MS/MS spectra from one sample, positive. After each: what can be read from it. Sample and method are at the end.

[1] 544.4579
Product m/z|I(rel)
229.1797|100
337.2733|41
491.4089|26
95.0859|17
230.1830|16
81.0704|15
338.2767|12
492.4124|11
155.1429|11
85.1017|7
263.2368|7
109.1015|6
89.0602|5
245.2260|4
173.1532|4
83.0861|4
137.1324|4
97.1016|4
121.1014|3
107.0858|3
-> By mass alone: 109.1015 C8H13+, 95.0859 C7H11+, 89.0602 C4H9O2+, 85.1017 C6H13+, 81.0704 C6H9+. Candidate ion formulas, none certain: C31H62NO6+, score 0.37. Observed at 6.0 min.

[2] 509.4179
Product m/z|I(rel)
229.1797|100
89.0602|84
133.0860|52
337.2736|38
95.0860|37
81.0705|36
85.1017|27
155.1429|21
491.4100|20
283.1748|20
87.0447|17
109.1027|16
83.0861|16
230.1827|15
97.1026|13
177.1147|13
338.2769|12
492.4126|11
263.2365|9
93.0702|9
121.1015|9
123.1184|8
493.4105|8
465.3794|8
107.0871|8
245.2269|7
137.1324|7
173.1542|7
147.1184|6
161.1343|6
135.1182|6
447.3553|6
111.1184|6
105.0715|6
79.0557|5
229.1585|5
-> Neutral losses: H2O to 491.4100. By mass alone: 173.1542 C10H21O2+, 137.1324 C10H17+, 121.1015 C9H13+, 95.0860 C7H11+, 93.0702 C7H9+, 89.0602 C4H9O2+, 87.0447 C4H7O2+, 85.1017 C6H13+, 83.0861 C6H11+, 81.0705 C6H9+. Observed at 6.0 min.

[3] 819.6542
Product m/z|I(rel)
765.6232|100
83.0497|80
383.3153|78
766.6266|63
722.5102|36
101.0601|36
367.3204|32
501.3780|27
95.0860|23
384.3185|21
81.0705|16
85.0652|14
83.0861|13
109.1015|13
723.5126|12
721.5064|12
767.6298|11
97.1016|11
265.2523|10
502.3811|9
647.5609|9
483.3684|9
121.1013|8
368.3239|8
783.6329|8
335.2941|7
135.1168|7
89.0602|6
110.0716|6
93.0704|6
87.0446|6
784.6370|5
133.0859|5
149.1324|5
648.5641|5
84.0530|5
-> Neutral losses: 3 H2O to 765.6232. By mass alone: 135.1168 C10H15+, 121.1013 C9H13+, 109.1015 C8H13+, 101.0601 C5H9O2+, 97.1016 C7H13+, 95.0860 C7H11+, 93.0704 C7H9+, 89.0602 C4H9O2+, 87.0446 C4H7O2+, 85.0652 C5H9O+, 83.0861 C6H11+, 83.0497 C5H7O+, 81.0705 C6H9+. Observed at 6.1 min.

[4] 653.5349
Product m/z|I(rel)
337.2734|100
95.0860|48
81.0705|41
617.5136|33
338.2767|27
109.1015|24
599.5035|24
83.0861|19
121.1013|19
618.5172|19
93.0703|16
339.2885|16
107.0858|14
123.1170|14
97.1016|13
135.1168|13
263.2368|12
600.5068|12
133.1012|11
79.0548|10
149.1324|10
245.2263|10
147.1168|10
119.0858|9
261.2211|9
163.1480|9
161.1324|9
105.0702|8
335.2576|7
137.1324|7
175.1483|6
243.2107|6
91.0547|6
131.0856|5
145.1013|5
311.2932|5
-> Ion formula probably C39H73O7+. Observed at 6.1 min.
Peak assignments: 79.0548 = C6H7+; 81.0705 = C6H9+; 83.0861 = C6H11+; 91.0547 = C7H7+; 93.0703 = C7H9+; 95.0860 = C7H11+; 97.1016 = C7H13+; 105.0702 = C8H9+; 107.0858 = C8H11+; 109.1015 = C8H13+; 119.0858 = C9H11+; 121.1013 = C9H13+; 123.1170 = C9H15+; 131.0856 = C10H11+; 133.1012 = C10H13+; 135.1168 = C10H15+; 137.1324 = C10H17+; 145.1013 = C11H13+; 147.1168 = C11H15+; 149.1324 = C11H17+; 161.1324 = C12H17+; 163.1480 = C12H19+; 175.1483 = C13H19+; 243.2107 = C18H27+; 245.2263 = C18H29+; 261.2211 = C18H29O+; 263.2368 = C18H31O+; 311.2932 = C20H39O2+; 335.2576 = C21H35O3+; 337.2734 = C21H37O3+; 339.2885 = C21H39O3+; 599.5035 = C39H67O4+; 617.5136 = C39H69O5+

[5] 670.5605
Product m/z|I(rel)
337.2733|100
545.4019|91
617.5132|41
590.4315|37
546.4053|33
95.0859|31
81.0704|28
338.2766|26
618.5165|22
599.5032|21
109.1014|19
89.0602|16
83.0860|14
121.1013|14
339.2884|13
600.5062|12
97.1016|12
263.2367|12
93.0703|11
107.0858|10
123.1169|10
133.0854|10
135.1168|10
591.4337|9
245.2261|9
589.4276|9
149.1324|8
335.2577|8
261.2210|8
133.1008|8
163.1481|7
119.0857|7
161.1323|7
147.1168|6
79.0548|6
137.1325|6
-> Ion formula probably C39H76NO7+. Observed at 6.1 min.
Peak assignments: 79.0548 = C6H7+; 81.0704 = C6H9+; 83.0860 = C6H11+; 93.0703 = C7H9+; 95.0859 = C7H11+; 97.1016 = C7H13+; 107.0858 = C8H11+; 109.1014 = C8H13+; 119.0857 = C9H11+; 121.1013 = C9H13+; 123.1169 = C9H15+; 133.1008 = C10H13+; 135.1168 = C10H15+; 137.1325 = C10H17+; 147.1168 = C11H15+; 149.1324 = C11H17+; 161.1323 = C12H17+; 163.1481 = C12H19+; 245.2261 = C18H29+; 261.2210 = C18H29O+; 263.2367 = C18H31O+; 335.2577 = C21H35O3+; 337.2733 = C21H37O3+; 339.2884 = C21H39O3+; 599.5032 = C39H67O4+; 617.5132 = C39H69O5+

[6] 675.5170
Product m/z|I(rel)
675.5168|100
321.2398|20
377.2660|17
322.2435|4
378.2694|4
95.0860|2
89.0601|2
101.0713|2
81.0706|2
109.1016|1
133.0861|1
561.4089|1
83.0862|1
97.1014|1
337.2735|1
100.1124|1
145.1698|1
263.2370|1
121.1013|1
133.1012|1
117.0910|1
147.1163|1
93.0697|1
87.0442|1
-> Ion formula probably C39H72NaO7+. Observed at 6.1 min.
Peak assignments: 81.0706 = C6H9+; 83.0862 = C6H11+; 95.0860 = C7H11+; 97.1014 = C7H13+; 109.1016 = C8H13+; 321.2398 = C18H34NaO3+; 337.2735 = C21H37O3+; 377.2660 = C21H38NaO4+; 675.5168 = precursor

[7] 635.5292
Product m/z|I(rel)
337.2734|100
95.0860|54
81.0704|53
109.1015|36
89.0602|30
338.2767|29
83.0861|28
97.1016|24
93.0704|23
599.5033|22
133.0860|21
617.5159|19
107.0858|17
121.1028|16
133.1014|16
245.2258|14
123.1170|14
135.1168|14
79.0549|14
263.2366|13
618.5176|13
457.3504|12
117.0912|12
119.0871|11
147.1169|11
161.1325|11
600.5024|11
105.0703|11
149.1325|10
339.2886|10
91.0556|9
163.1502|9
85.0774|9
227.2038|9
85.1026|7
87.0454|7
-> By mass alone: 161.1325 C12H17+, 149.1325 C11H17+, 147.1169 C11H15+, 135.1168 C10H15+, 133.1014 C10H13+, 133.0860 C6H13O3+, 123.1170 C9H15+, 117.0912 C6H13O2+, 109.1015 C8H13+, 107.0858 C8H11+, 105.0703 C8H9+, 97.1016 C7H13+, 95.0860 C7H11+, 93.0704 C7H9+, 89.0602 C4H9O2+, 83.0861 C6H11+, 81.0704 C6H9+, 79.0549 C6H7+. Observed at 6.1 min.

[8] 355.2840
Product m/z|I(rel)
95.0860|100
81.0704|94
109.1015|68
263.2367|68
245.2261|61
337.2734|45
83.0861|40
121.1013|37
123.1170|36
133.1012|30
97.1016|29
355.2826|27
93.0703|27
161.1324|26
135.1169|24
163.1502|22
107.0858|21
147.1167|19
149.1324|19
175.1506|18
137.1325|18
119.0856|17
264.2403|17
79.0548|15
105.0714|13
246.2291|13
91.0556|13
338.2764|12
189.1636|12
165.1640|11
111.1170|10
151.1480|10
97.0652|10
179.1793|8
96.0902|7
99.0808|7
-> Likely formula C21H38O4 ([M+H]+, ion C21H39O4+). Confidence 0.95. Observed at 6.1 min.
Peak assignments: 79.0548 = C6H7+; 81.0704 = C6H9+; 83.0861 = C6H11+; 93.0703 = C7H9+; 95.0860 = C7H11+; 97.0652 = C6H9O+; 97.1016 = C7H13+; 99.0808 = C6H11O+; 107.0858 = C8H11+; 109.1015 = C8H13+; 111.1170 = C8H15+; 119.0856 = C9H11+; 121.1013 = C9H13+; 123.1170 = C9H15+; 133.1012 = C10H13+; 135.1169 = C10H15+; 137.1325 = C10H17+; 147.1167 = C11H15+; 149.1324 = C11H17+; 151.1480 = C11H19+; 161.1324 = C12H17+; 165.1640 = C12H21+; 179.1793 = C13H23+; 189.1636 = C14H21+; 245.2261 = C18H29+; 263.2367 = C18H31O+; 337.2734 = C21H37O3+; 355.2826 = precursor

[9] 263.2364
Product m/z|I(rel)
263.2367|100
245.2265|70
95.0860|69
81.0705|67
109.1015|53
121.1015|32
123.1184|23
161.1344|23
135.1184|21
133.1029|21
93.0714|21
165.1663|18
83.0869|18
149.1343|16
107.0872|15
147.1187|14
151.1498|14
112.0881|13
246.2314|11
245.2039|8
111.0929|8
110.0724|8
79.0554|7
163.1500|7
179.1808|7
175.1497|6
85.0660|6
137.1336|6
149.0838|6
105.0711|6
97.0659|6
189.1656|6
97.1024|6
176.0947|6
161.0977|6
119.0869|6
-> Ion formula C18H31O+; adduct and structure open. Likely class: Fatty Acyls. This scan alone may not settle the call. Confidence 0.98. Observed at 6.7 min.
Peak assignments: 81.0705 = C6H9+; 95.0860 = C7H11+; 109.1015 = C8H13+; 121.1015 = C9H13+; 137.1336 = C10H17+; 245.2265 = C18H29+; 263.2367 = precursor

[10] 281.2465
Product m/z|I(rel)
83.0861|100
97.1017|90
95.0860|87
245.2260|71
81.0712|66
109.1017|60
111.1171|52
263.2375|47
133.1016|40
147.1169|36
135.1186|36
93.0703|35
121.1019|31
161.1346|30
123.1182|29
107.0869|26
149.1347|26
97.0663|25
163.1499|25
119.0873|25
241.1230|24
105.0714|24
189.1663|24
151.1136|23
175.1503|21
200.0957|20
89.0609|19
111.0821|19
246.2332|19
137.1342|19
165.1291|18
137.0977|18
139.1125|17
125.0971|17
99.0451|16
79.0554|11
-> Ion formula C18H33O2+; adduct and structure open. Likely class: Fatty Acyls. Confidence 1.00. Observed at 6.8 min.
Peak assignments: 83.0861 = C6H11+; 93.0703 = C7H9+; 95.0860 = C7H11+; 97.1017 = C7H13+; 99.0451 = C5H7O2+; 109.1017 = C8H13+; 111.1171 = C8H15+; 121.1019 = C9H13+; 133.1016 = C10H13+; 139.1125 = C9H15O+; 147.1169 = C11H15+; 245.2260 = C18H29+; 263.2375 = C18H31O+

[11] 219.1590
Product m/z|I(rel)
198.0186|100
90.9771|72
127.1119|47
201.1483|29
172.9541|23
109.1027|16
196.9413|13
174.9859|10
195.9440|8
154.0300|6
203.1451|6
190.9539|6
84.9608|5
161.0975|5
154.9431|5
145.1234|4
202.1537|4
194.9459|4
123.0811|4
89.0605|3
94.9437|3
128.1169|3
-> Ion formula C11H23O4+; adduct and structure open. Some main peaks are unassigned, so the spectrum may be mixed. Observed at 8.1 min.

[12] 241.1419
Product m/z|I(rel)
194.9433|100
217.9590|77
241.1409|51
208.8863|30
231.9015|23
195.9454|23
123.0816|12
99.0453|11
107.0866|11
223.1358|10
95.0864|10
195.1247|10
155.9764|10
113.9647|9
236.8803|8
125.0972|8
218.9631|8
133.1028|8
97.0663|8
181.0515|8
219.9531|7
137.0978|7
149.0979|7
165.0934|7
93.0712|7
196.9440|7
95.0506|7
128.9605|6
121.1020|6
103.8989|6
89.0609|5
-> Ion formula C11H22NaO4+; adduct and structure open. Another ion of the same compound would help confirm this. Some main peaks are unassigned, so the spectrum may be mixed. Observed at 8.3 min.

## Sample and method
Listed for the study as a whole: Homo sapiens, environmental samples
Mass spectrometer: Orbitrap (Q-Exactive)
Preparation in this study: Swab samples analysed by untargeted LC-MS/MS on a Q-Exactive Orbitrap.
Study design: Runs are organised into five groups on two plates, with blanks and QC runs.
Material: swab
